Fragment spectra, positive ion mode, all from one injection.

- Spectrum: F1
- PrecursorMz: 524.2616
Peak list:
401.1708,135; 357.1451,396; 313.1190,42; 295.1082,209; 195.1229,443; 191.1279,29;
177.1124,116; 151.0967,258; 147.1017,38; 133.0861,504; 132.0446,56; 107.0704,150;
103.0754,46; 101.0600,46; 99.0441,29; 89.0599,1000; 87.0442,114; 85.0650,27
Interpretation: Small ions: 151.0967 C6H15O4+, 133.0861 C6H13O3+, 107.0704 C4H11O3+, 89.0599 C4H9O2+, 87.0442 C4H7O2+. Possible markers: 133.0861 (polyethylene glycol unit), 89.0599 (polyethylene glycol unit). RT 6.9 min.

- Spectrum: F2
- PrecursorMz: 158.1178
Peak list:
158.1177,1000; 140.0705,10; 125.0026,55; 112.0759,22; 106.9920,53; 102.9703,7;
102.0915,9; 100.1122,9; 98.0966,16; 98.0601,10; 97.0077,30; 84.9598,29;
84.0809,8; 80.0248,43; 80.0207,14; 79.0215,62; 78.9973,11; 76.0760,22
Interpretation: Ion formula C8H16NO2+; adduct and structure open. Another ion of the same compound would help confirm this. RT 0.7 min.

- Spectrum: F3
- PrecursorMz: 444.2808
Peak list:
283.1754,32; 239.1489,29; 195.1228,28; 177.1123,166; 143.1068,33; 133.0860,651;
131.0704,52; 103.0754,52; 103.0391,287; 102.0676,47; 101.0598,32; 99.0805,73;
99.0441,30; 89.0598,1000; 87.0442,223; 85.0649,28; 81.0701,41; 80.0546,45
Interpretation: Ion C19H42NO10+, likely [M+NH4]+ of C19H38O10; structure open. RT 6.2 min.
Possible structures for C19H38O10 [M+NH4]+ (probability): COCCOCCOCCOCCOCCOCCOCCOCCC(=O)OC: 0.14; OCCOCCOCCOCCOCCOCCOCCOCCOCC1CO1: 0.05; not listed: 0.81
Peak assignments: 177.1123 = C8H17O4+; 133.0860 = C6H13O3+; 131.0704 = C6H11O3+; 103.0754 = C5H11O2+; 103.0391 = C4H7O3+; 99.0805 = C6H11O+; 89.0598 = C4H9O2+; 87.0442 = C4H7O2+; 81.0701 = C6H9+

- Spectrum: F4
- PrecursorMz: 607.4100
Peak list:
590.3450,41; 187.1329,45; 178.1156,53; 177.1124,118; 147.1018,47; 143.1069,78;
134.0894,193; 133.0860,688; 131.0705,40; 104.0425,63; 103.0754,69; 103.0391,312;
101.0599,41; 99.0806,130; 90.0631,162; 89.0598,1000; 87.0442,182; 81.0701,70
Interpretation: Ion C27H60NO13+, likely [M+NH4]+ of C27H56O13; structure open. The selected precursor is its M+1 isotope peak. RT 5.6 min.

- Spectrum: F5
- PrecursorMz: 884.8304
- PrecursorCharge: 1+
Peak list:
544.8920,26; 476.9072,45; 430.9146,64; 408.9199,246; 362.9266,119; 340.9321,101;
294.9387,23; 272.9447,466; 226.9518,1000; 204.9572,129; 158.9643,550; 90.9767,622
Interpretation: Probably not a sample metabolite as such: salt cluster ion, C12H23O24S2PNa7K2+. RT 0.6 min.

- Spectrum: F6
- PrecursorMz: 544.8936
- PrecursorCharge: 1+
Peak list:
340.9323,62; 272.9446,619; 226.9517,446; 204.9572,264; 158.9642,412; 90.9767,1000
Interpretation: Likely inorganic or metal-containing ion. RT 0.6 min.

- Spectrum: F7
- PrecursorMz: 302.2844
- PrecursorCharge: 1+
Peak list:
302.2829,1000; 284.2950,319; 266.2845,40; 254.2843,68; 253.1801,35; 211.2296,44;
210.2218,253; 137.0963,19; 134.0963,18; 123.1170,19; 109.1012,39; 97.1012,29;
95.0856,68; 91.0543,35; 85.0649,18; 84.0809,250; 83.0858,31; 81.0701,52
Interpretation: Ion C21H36N+, likely [M]+ of C21H36N; structure open. RT 9.8 min.
Possible structures for C21H36N [M]+ (probability): benzyl-dodec-1-enyl-dimethylazanium, CCCCCCCCCCC=C[N+](C)(C)Cc1ccccc1: 0.30; not listed: 0.70
Peak assignments: 302.2829 = C21H36N+ precursor; 210.2218 = C14H28N+; 134.0963 = C9H12N+; 123.1170 = C9H15+; 109.1012 = C8H13+; 97.1012 = C7H13+; 95.0856 = C7H11+; 91.0543 = C7H7+; 84.0809 = C5H10N+; 83.0858 = C6H11+; 81.0701 = C6H9+

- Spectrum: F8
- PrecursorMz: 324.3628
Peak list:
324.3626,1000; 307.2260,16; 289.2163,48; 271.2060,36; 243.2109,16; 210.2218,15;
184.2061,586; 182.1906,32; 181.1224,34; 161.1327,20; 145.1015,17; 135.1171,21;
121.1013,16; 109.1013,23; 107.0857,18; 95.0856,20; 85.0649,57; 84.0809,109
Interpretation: Ion C22H46N+, likely [M]+ of C22H46N; structure open. RT 10.3 min.
Possible structures for C22H46N [M]+ (probability): CCCCCCCCC=C[N+](C)(C)CCCCCCCCCC (in silico): 0.10; not listed: 0.90
Peak assignments: 324.3626 = C22H46N+ precursor; 184.2061 = C12H26N+; 182.1906 = C12H24N+; 84.0809 = C5H10N+

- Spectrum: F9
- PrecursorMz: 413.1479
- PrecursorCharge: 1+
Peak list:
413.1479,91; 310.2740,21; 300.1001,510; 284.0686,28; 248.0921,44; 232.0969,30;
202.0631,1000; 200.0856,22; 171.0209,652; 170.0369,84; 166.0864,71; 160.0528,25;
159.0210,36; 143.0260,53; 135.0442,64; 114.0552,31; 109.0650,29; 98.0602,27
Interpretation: Ranked ion formulas (unconfirmed): C19H26ClN2O6+ 0.19. Small ions: 166.0864 C9H12NO2+. RT 8.2 min.

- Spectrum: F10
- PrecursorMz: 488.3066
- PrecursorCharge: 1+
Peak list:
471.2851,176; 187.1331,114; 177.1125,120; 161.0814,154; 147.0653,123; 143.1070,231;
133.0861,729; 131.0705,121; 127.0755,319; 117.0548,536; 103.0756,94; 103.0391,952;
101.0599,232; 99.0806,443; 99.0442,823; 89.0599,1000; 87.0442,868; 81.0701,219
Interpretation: Ion C21H46NO11+, likely [M+NH4]+ of C21H42O11; structure open. This scan alone may not settle the call. RT 5.3 min.
Possible structures (probability): OCCOCCOCCOCCOCCOCCOCCOCCOCCOCC1CO1 as [M+NH4]+: 0.10; COCCOCCOCCOCCOCCOCCOCCOCCOCCC(=O)OC as [M+NH4]+: 0.08; NCOCCOCCOCCOCCOCCOCCOCCOCCOCCOCCO as [M+H]+: 0.05; not listed: 0.77
Peak assignments: 187.1331 = C10H19O3+; 177.1125 = C8H17O4+; 161.0814 = C7H13O4+; 147.0653 = C6H11O4+; 143.1070 = C8H15O2+; 133.0861 = C6H13O3+; 131.0705 = C6H11O3+; 127.0755 = C7H11O2+; 117.0548 = C5H9O3+; 103.0756 = C5H11O2+; 103.0391 = C4H7O3+; 101.0599 = C5H9O2+; 99.0806 = C6H11O+; 99.0442 = C5H7O2+; 89.0599 = C4H9O2+; 87.0442 = C4H7O2+; 81.0701 = C6H9+

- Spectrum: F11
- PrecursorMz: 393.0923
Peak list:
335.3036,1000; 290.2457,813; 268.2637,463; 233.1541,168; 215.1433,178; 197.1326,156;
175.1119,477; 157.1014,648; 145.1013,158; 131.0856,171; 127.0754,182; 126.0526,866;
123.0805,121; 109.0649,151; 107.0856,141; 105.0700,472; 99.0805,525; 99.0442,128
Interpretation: Small ions: 157.1014 C12H13+, 145.1013 C11H13+, 131.0856 C10H11+, 127.0754 C7H11O2+, 123.0805 C8H11O+, 109.0649 C7H9O+, 107.0856 C8H11+, 105.0700 C8H9+, 99.0805 C6H11O+, 99.0442 C5H7O2+. RT 9.6 min.

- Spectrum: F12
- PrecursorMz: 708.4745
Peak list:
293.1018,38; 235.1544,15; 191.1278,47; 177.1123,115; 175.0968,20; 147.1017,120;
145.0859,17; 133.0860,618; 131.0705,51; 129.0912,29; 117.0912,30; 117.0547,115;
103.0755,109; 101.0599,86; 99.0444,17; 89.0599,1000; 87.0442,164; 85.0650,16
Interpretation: Ion C32H70NO15+, likely [M+NH4]+ of C32H66O15; structure open. Likely class: Organooxygen compounds. RT 6.2 min.
Peak assignments: 191.1278 = C9H19O4+; 177.1123 = C8H17O4+; 147.1017 = C7H15O3+; 133.0860 = C6H13O3+; 131.0705 = C6H11O3+; 117.0547 = C5H9O3+; 103.0755 = C5H11O2+; 101.0599 = C5H9O2+; 89.0599 = C4H9O2+; 87.0442 = C4H7O2+

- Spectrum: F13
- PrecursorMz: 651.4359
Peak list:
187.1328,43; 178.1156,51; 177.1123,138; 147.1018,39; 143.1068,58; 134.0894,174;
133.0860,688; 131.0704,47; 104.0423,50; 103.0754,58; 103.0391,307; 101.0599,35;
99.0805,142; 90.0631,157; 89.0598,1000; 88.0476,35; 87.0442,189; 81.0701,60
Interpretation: Ion C29H64NO14+, likely [M+NH4]+ of C29H60O14; structure open. The selected precursor is its M+1 isotope peak. RT 5.7 min.

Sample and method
Source given for the study: environmental samples
Instrument: Q Exactive
Study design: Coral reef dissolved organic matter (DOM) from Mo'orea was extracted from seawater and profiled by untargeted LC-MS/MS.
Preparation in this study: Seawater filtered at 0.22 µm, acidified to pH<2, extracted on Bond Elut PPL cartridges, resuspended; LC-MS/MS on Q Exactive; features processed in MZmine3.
Material: seawater DOM (PPL extract)
Setting: coral reef, Mo'orea
Method: Q Exactive LC-MS/MS, PPL extract
Title: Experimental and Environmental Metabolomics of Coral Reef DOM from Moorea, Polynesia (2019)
